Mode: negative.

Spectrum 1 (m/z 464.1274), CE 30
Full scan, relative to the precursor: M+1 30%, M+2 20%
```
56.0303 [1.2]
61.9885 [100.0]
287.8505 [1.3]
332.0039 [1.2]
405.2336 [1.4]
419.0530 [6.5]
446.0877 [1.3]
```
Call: Formula candidates: C25H23NO6P- 0.16; C14H26NO16- 0.11. RT 321 s.

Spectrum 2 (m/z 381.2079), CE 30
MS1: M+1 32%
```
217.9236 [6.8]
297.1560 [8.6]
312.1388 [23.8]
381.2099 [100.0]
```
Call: Tentative composition C24H29O4-. RT 321 s.

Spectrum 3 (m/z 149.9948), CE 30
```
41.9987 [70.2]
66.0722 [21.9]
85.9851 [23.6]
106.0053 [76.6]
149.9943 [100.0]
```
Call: Likely formula C5HN3O3 ([M-H]-, ion C5N3O3-). RT 321 s.

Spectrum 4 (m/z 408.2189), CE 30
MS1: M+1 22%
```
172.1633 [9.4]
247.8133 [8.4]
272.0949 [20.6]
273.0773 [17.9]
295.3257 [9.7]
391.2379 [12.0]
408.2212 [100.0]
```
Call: Tentative composition C25H30NO4-. RT 322 s.

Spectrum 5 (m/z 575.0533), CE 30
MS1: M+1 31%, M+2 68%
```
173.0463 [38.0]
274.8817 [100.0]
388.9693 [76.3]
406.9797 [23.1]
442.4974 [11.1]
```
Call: Reads as inorganic or metal-containing ion. RT 322 s.

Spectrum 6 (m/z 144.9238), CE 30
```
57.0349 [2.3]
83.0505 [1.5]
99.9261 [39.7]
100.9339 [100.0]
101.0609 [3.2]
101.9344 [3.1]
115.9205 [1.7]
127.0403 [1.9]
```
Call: Reads as inorganic or metal-containing ion. RT 323 s.

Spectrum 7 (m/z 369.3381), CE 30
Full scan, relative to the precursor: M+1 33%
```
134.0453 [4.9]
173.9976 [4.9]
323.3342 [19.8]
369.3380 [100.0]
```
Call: Ion formula C23H45O3-; adduct and structure open. RT 323 s.

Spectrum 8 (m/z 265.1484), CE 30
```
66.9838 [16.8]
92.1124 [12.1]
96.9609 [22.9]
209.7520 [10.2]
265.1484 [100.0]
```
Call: Likely formula C12H26O4S ([M-H]-, ion C12H25O4S-). RT 323 s.

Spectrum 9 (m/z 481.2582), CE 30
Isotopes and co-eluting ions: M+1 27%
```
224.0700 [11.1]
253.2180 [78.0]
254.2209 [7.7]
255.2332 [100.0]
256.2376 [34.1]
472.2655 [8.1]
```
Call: Tentatively the lipid LPG 16:1 (C22H43O9P, [M-H]-). RT 323 s.
Peak assignments: 224.0700 C11H12O5-• | 253.2180 C16H29O2- | 255.2332 C16H31O2-

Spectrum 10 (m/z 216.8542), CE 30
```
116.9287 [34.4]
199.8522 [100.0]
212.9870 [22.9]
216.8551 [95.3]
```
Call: Reads as inorganic or metal-containing ion. A better scan would help confirm this. RT 324 s.

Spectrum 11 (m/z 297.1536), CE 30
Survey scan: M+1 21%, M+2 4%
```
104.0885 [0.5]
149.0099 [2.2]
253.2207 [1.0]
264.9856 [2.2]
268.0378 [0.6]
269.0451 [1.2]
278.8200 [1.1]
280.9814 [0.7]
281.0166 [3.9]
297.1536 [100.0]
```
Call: Tentative composition C16H25O3S-. A better scan would help confirm this. RT 324 s.

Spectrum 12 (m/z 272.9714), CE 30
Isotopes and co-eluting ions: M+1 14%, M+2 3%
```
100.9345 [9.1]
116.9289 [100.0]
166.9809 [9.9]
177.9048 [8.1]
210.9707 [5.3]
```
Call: Reads as inorganic or metal-containing ion. RT 324 s.

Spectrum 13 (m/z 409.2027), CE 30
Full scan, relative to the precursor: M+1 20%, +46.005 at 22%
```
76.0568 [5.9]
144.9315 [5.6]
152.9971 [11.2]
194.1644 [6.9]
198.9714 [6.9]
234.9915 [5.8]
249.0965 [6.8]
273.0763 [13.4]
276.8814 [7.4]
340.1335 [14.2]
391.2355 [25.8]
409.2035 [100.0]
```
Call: Ion formula C25H29O5-; adduct and structure open. A better scan would help confirm this. RT 324 s.

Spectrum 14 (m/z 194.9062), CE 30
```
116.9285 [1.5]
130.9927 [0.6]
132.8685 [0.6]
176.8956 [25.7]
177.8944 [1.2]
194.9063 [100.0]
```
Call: Reads as inorganic or metal-containing ion. RT 324 s.

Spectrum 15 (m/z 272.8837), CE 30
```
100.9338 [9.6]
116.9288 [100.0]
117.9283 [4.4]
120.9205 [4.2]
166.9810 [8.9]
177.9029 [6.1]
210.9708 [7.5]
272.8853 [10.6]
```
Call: Reads as inorganic or metal-containing ion. The spectrum may be mixed. RT 325 s.

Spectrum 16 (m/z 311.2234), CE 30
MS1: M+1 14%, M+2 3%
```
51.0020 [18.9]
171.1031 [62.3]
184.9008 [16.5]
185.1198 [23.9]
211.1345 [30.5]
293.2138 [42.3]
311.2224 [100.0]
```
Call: Likely formula C18H32O4 ([M-H]-, ion C18H31O4-). RT 325 s.
Peak assignments: 171.1031 C9H15O3- | 211.1345 C12H19O3- | 293.2138 C18H29O3- | 311.2224 C18H31O4- precursor

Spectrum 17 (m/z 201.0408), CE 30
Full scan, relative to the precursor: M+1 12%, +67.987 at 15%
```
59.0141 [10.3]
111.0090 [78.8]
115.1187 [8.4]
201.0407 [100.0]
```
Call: Tentative composition C8H9O6-. RT 325 s.
Ranked candidates for C8H10O6 [M-H]-: 0.18 2-[2-(2-ethoxy-2-oxoethyl)-3-oxooxiran-2-yl]acetic acid, CCOC(=O)CC1(CC(=O)O)OC1=O | 0.10 2-(1,2-dihydroxypropyl)-1,3-dioxepine-4,7-dione, CC(O)C(O)C1OC(=O)C=CC(=O)O1 | 0.72 something else
Peak assignments: 59.0141 C2H3O2- | 111.0090 C5H3O3- | 201.0407 C8H9O6- precursor

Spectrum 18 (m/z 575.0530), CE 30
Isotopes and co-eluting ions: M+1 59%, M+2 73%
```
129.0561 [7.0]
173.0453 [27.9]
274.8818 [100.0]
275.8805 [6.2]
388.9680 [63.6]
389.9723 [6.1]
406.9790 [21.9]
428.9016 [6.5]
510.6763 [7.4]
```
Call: Reads as inorganic or metal-containing ion. RT 326 s.

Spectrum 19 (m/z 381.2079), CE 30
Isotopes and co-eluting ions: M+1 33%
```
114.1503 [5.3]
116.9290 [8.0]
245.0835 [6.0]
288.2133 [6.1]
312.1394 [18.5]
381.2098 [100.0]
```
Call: Tentative composition C24H29O4-. RT 326 s.

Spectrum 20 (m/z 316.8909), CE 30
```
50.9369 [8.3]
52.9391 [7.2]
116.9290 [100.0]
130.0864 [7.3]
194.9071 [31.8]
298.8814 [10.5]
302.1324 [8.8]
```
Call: Reads as inorganic or metal-containing ion. RT 326 s.

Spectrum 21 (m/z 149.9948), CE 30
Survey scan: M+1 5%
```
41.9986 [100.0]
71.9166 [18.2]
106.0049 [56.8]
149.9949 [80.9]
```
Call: Tentative composition C5N3O3-. RT 326 s.

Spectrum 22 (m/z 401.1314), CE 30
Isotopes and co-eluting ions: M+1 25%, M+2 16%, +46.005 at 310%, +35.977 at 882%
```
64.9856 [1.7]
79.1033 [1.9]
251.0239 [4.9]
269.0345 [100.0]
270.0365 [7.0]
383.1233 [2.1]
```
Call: Formula candidates: C17H26N2O5PS- 0.76. If right, neutral C17H27N2O5PS, [M-H]-. Under C17H26N2O5PS-: peaks explained: 269.0345 C10H10N2O5P-, 251.0239 C10H8N2O4P-. RT 327 s.

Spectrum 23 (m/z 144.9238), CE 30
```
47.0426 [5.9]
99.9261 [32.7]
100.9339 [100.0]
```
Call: Reads as inorganic or metal-containing ion. A better scan would help confirm this. RT 327 s.

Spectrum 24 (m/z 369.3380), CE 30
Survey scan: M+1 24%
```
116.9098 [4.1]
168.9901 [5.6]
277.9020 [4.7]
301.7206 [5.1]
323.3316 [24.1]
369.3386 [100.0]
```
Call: Ion formula C23H45O3-; adduct and structure open. RT 327 s.

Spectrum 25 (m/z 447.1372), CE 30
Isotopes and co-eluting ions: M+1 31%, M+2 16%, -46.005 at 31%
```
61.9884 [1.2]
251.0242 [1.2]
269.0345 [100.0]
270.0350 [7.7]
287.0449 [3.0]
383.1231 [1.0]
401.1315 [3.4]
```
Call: Formula candidates: C16H23N4O11- 0.20. RT 327 s.

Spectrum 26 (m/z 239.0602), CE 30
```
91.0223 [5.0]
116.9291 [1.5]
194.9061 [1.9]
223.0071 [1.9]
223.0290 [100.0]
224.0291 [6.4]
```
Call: Formula candidates: C8H15O6S- 0.76. If right, neutral C8H16O6S, [M-H]-. Under C8H15O6S-: fragment formulas: 223.0290 C7H11O6S-, 91.0223 C3H7OS-. RT 328 s.

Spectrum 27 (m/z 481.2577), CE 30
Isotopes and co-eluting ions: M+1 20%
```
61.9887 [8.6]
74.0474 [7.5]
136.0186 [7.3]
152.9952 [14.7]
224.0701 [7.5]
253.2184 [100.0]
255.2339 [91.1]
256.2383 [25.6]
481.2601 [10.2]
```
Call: Tentatively the lipid LPG 16:1 (C22H43O9P, [M-H]-). RT 328 s.
Peak assignments: 253.2184 C16H29O2- | 255.2339 C16H31O2- | 481.2601 C22H42O9P- precursor

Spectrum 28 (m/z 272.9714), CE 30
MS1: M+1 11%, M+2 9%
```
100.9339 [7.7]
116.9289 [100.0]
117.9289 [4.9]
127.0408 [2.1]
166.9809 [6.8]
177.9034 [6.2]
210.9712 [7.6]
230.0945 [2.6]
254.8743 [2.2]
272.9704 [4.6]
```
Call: Reads as inorganic or metal-containing ion. RT 328 s.

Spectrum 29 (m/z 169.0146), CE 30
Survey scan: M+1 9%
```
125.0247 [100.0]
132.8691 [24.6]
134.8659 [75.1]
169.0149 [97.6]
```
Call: Tentatively Gallic acid, O=C(O)c1cc(O)c(O)c(O)c1 (C7H6O5, [M-H]-). RT 328 s.
Ranked candidates for C7H6O5 [M-H]-: 0.52 Gallic acid, O=C(O)c1cc(O)c(O)c(O)c1 | 0.08 Phloroglucinol carboxylic acid, O=C(O)c1c(O)cc(O)cc1O | 0.40 something else
Peak assignments: 125.0247 C6H5O3- | 169.0149 C7H5O5- precursor

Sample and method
Mass spectrometer: Thermo Orbitrap Exploris 120
Study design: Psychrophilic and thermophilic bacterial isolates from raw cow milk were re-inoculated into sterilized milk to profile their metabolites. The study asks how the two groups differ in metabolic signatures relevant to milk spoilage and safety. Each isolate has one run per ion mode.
This injection: material: sterilized milk culture; treatment: thermophilic isolate inoculated, 55 C for 48 hours; method: negative ion mode; group: thermophile; strain: isolate CR2
Project: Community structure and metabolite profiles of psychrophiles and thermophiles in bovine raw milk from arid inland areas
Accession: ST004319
